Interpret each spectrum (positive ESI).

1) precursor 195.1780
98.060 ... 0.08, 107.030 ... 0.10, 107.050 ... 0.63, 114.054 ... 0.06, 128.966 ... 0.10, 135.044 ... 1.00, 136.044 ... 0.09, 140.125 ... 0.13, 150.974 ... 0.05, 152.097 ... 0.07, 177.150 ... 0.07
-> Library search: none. Formula: undetermined. RT 6.2 min.

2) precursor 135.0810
80.992 ... 0.05, 81.044 ... 0.04, 84.959 ... 0.04, 90.947 ... 0.04, 91.054 ... 1.00 (C7H7+ (loss of C2H4O)), 92.058 ... 0.12, 92.901 ... 0.09, 93.929 ... 0.04, 94.035 ... 0.06, 94.060 ... 0.08, 103.055 ... 0.06, 105.068 ... 0.09, 106.062 ... 0.04, 107.050 ... 0.10, 108.078 ... 0.06, 109.011 ... 0.05, 109.053 ... 0.04, 117.060 ... 0.04, 118.065 ... 0.11, 119.032 ... 0.04, 126.961 ... 0.04, 131.972 ... 0.04, 132.069 ... 0.04, 133.074 ... 0.04
-> Ion formula probably C9H11O+. May be an in-source fragment. Estimated probability 0.70. RT 5.5 min.

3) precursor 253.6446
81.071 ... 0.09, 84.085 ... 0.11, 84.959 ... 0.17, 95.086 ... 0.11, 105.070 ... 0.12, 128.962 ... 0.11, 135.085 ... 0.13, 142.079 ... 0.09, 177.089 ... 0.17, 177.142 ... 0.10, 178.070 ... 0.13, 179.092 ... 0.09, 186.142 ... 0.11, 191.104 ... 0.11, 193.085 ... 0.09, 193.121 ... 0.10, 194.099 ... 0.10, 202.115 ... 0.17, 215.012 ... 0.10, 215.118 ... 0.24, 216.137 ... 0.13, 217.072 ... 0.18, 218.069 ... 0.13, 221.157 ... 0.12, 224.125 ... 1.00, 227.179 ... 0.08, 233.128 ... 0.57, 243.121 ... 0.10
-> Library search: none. Formula: undetermined. RT 4.9 min.

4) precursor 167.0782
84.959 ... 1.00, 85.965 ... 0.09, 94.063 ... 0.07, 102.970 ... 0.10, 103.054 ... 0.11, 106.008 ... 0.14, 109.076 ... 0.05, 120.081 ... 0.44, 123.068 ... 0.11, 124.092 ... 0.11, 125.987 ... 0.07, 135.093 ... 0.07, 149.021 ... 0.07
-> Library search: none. Formula: undetermined. Small ions: 120.081 C8H10N+. RT 5.1 min.

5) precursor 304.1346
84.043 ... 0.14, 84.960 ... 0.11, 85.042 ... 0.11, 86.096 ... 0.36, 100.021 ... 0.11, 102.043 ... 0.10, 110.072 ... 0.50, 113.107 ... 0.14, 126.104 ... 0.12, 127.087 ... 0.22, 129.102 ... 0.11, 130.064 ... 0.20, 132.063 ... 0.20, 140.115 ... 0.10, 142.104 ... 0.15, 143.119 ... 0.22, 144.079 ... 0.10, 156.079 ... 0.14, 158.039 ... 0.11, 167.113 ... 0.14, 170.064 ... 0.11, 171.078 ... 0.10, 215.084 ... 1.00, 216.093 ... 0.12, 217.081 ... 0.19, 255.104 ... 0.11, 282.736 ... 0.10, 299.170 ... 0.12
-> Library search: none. Formula: undetermined. Small ions: 130.064 C9H8N+, 129.102 C6H13N2O+, 86.096 C5H12N+. RT 1.7 min.

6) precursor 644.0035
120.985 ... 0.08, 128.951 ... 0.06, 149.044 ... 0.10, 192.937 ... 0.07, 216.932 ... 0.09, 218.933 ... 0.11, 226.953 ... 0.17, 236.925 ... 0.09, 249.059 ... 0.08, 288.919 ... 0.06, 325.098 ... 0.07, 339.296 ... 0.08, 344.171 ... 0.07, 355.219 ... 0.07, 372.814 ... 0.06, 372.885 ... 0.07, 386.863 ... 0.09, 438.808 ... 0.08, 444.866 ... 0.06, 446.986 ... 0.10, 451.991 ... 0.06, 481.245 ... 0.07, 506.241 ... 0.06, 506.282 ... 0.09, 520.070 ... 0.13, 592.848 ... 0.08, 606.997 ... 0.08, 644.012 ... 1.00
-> Likely inorganic or metal-containing ion. Estimated probability 0.65. RT 6.1 min.

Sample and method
Sample origin: Prevotella amnii
MS platform: maXis
Study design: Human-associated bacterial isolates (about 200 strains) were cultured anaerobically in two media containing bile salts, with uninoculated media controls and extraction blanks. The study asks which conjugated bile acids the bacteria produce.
Extract: methanol
Medium: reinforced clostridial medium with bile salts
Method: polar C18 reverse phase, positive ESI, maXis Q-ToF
Material: bacterial culture
Strain: Prevotella amnii CRIS 21A_A
Time: 72 h anaerobic incubation
Dataset: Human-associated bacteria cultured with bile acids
